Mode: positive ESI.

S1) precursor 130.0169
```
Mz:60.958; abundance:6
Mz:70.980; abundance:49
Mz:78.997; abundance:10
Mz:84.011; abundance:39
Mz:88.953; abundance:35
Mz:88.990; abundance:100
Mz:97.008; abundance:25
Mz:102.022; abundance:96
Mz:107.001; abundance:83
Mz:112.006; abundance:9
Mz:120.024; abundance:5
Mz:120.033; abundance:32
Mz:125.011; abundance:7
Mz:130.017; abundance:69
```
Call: Neutral losses: CO to 102.022, CH2O2 to 84.011. No formula scored well. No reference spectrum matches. Retention 1.0 min.

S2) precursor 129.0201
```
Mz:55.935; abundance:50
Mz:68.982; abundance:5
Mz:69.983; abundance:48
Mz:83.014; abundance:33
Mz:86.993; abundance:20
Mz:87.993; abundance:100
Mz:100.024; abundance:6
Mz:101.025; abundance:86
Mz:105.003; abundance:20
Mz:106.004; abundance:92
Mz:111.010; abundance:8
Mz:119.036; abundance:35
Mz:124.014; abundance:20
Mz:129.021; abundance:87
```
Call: Neutral losses: CO to 101.025, CH2O2 to 83.014. No formula scored well. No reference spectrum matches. Retention 1.0 min.

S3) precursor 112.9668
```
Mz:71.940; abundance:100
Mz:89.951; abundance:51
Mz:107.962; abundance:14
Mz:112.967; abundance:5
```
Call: Reads as inorganic or metal-containing ion. Estimated probability 0.80. Retention 1.0 min.

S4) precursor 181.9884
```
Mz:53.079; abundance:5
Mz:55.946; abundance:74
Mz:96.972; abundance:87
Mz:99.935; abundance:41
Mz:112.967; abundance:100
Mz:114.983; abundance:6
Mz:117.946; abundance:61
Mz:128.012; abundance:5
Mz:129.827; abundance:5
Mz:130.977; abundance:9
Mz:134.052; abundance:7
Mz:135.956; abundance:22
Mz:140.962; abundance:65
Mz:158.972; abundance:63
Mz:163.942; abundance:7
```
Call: Reads as inorganic or metal-containing ion. Estimated probability 0.80. Retention 1.0 min.

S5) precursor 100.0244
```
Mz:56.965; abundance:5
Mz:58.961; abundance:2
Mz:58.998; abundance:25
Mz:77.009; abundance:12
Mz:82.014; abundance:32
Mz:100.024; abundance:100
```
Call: Likely magnesium adduct ion: MgC2H6NO2+. This scan alone may not settle the call. Estimated probability 0.86. Retention 1.0 min.

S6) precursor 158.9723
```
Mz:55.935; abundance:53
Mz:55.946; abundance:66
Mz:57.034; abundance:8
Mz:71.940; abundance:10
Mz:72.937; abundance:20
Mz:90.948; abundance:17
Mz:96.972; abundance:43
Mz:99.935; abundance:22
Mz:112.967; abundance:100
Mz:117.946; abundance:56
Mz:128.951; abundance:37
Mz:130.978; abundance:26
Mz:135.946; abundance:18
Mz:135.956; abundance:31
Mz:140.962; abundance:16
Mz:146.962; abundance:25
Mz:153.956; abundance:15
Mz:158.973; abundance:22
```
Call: Reads as inorganic or metal-containing ion. Estimated probability 0.80. Retention 1.1 min.

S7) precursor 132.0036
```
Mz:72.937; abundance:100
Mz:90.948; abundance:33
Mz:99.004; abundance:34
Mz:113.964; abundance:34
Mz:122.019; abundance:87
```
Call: Reads as inorganic or metal-containing ion. Estimated probability 0.80. Retention 1.1 min.

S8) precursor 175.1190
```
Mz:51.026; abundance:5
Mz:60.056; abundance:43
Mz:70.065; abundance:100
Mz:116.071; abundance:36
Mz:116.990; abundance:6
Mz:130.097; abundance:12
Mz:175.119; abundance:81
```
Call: Neutral losses: CH3NO to 130.097. Tentatively Arginine, NC(N)=NCCCC(N)C(=O)O (C6H14N4O2, [M+H]+). Class: Carboxylic acids and derivatives. Estimated probability 0.68. Retention 1.2 min.
Possible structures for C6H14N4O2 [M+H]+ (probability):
Arginine, NC(N)=NCCCC(N)C(=O)O 0.68
other 0.32

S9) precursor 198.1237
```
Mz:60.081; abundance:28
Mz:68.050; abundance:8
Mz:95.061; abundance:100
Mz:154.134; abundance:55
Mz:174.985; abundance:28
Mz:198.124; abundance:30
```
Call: Neutral losses: CO2 to 154.134. Tentatively Hercynine, C[N+](C)(C)C(Cc1cnc[nH]1)C(=O)[O-] (C9H15N3O2, [M+H]+). Class: Carboxylic acids and derivatives. Estimated probability 0.70. Retention 1.2 min.
Possible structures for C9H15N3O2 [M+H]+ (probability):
Hercynine, C[N+](C)(C)C(Cc1cnc[nH]1)C(=O)[O-] 0.70
other 0.30

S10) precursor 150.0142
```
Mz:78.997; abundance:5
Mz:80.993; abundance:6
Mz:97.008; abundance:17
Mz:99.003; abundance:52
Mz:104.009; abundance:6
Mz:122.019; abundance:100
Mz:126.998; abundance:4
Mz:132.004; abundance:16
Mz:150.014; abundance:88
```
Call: Neutral losses: H2O to 132.004, CO to 122.019. No formula scored well. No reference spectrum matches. Retention 1.3 min.

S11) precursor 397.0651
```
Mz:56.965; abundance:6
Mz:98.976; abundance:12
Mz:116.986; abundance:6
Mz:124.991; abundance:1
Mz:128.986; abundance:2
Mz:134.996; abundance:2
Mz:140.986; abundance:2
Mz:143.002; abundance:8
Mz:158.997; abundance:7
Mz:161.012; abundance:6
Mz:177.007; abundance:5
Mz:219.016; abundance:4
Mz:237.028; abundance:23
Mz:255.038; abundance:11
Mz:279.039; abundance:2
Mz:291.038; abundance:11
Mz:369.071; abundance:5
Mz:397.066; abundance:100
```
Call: Likely calcium adduct ion: CaC12H21O12+. Estimated probability 0.77. Retention 1.3 min.

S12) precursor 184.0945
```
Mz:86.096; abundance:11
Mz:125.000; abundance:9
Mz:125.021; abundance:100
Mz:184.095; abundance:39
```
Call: Neutral losses: C3H9N to 125.021. Tentatively Carnitine, C[N+](C)(C)CC(O)CC(=O)O (C7H15NO3, [M+Na]+). Estimated probability 0.64. Retention 1.3 min.
Possible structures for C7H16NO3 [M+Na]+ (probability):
Carnitine, C[N+](C)(C)CC(O)CC(=O)O 0.64
other 0.36

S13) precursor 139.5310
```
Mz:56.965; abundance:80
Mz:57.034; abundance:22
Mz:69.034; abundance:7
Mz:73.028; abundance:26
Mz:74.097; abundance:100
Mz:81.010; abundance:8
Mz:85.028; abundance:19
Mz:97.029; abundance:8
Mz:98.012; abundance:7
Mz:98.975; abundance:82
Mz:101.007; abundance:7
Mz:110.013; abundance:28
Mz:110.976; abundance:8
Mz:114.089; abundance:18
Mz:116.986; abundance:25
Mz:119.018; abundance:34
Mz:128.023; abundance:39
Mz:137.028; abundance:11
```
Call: No formula scored well. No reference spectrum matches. Retention 1.4 min.

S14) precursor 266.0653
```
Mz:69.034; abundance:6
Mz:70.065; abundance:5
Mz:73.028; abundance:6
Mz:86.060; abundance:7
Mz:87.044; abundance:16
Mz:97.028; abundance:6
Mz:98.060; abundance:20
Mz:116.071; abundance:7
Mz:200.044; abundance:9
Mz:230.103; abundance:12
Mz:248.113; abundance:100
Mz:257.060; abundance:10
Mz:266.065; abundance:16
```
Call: Small ions: 98.060 C5H8NO+, 87.044 C4H7O2+, 86.060 C4H8NO+. No formula scored well. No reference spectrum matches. Retention 1.4 min.

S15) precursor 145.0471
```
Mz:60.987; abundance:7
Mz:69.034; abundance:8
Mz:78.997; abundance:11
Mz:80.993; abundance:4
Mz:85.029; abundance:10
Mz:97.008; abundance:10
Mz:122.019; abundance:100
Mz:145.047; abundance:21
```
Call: Peaks explained: 85.029 C4H5O2+, 69.034 C4H5O+. The ion is C4H10NaO4+. Some main peaks are unassigned, so the spectrum may be mixed. Retention 1.4 min.

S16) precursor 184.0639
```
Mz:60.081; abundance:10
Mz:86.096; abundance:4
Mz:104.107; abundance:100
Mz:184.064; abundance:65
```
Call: Neutral losses: SO3 to 104.107. Assigned ions: 104.107 C5H14NO+, 86.096 C5H12N+, 60.081 C3H10N+. Likely choline sulfate, C[N+](C)(C)CCOS(=O)(=O)[O-] (C5H13NO4S, [M+H]+). Class: Organic sulfuric acids and derivatives. Estimated probability 0.82. Retention 1.4 min.
Possible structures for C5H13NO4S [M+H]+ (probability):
choline sulfate, C[N+](C)(C)CCOS(=O)(=O)[O-] 0.82
other 0.18

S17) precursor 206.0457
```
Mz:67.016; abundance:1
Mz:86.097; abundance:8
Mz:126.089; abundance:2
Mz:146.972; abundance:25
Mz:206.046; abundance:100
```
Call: Neutral losses: C3H9N to 146.972. Likely choline sulfate, C[N+](C)(C)CCOS(=O)(=O)[O-] (C5H13NO4S, [M+Na]+). Class: Organic sulfuric acids and derivatives. Estimated probability 0.80. Retention 1.4 min.
Possible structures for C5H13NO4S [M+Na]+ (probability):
choline sulfate, C[N+](C)(C)CCOS(=O)(=O)[O-] 0.80
other 0.20

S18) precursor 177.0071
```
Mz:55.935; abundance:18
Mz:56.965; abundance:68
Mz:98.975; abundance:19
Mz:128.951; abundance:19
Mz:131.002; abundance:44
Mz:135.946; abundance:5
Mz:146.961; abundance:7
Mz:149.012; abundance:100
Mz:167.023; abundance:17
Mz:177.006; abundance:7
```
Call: Reads as inorganic or metal-containing ion. Estimated probability 0.80. Retention 1.5 min.

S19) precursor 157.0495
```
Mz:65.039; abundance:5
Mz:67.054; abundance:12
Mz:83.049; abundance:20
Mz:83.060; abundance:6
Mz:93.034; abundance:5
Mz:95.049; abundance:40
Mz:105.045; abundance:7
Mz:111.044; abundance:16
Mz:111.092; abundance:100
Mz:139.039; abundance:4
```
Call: Neutral losses: CH2O2 to 111.044, C2H2O3 to 83.049. Main product ions: 111.044 C6H7O2+, 95.049 C6H7O+, 83.049 C5H7O+. The ion is C7H9O4+. May be an in-source fragment. Retention 1.5 min.

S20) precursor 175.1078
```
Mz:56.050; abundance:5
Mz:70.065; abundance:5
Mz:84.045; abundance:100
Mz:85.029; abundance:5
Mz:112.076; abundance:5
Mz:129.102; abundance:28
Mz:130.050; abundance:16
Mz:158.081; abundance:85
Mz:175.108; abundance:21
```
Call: Neutral losses: NH3 to 158.081, C2H7N to 130.050, CH2O2 to 129.102, C3H9NO2 to 84.045. Likely Theanine, CCNC(=O)CCC(N)C(=O)O (C7H14N2O3, [M+H]+). Class: Carboxylic acids and derivatives. Estimated probability 0.88. Retention 1.5 min.
Possible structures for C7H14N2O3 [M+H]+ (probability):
Theanine, CCNC(=O)CCC(N)C(=O)O 0.88
other 0.12

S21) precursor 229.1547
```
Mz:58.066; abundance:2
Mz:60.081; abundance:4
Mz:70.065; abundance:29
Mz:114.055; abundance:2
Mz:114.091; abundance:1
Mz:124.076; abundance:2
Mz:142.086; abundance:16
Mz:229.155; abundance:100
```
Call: [M]+ of C11H21N2O3; a weak lead is Tmap, CC(C(=O)N1CCCC1C(=O)[O-])[N+](C)(C)C or something close to it. Class: Carboxylic acids and derivatives. Estimated probability 0.51. Retention 1.5 min.
Possible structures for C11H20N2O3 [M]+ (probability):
Tmap, CC(C(=O)N1CCCC1C(=O)[O-])[N+](C)(C)C 0.44
other 0.56

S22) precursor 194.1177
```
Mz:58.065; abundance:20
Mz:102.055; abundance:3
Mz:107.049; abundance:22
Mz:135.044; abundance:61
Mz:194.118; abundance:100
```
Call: Neutral losses: C3H9N to 135.044. [M]+ of C11H16NO2; a weak lead is (4-carboxyphenyl)methyl-trimethylazanium, C[N+](C)(C)Cc1ccc(C(=O)O)cc1 or something close to it. Estimated probability 0.52. Retention 1.5 min.
Possible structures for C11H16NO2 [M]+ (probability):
(4-carboxyphenyl)methyl-trimethylazanium, C[N+](C)(C)Cc1ccc(C(=O)O)cc1 0.35
(3-carboxyphenyl)methyl-trimethylazanium, C[N+](C)(C)Cc1cccc(C(=O)O)c1 0.06
other 0.59

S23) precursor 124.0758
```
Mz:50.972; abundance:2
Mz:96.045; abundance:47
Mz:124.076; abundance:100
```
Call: Neutral losses: C2H4 to 96.045. C7H10NO+; most likely C7H9NO as [M+H]+. No structure assigned. This scan alone may not settle the call. Estimated probability 0.86. Retention 1.5 min.
Possible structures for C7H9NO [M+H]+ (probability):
2-ethoxypyridine, CCOc1ccccn1 0.32
3-ethoxypyridine, CCOc1cccnc1 0.13
other 0.55

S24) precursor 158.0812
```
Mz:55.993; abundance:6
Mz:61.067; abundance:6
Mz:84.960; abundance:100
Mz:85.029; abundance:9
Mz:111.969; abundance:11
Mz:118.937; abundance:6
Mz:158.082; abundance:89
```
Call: The ion is C7H12NO3+. May be an in-source fragment. Some main peaks are unassigned, so the spectrum may be mixed. Retention 1.7 min.

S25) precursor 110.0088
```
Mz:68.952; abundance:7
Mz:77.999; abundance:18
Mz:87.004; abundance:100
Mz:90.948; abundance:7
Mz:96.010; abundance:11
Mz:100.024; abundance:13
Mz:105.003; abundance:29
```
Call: Likely magnesium adduct ion: MgC3H4NO2+. Estimated probability 0.67. Retention 1.7 min.

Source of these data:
Species: Camellia sinensis
Instrument: Thermo Q-Exactive Focus
Sample metadata: time: 2 years storage; treatment: Huazhuan brick tea; factory: Hunan Baishaxi Tea Factory Co. Ltd; material: dark tea leaves
Project: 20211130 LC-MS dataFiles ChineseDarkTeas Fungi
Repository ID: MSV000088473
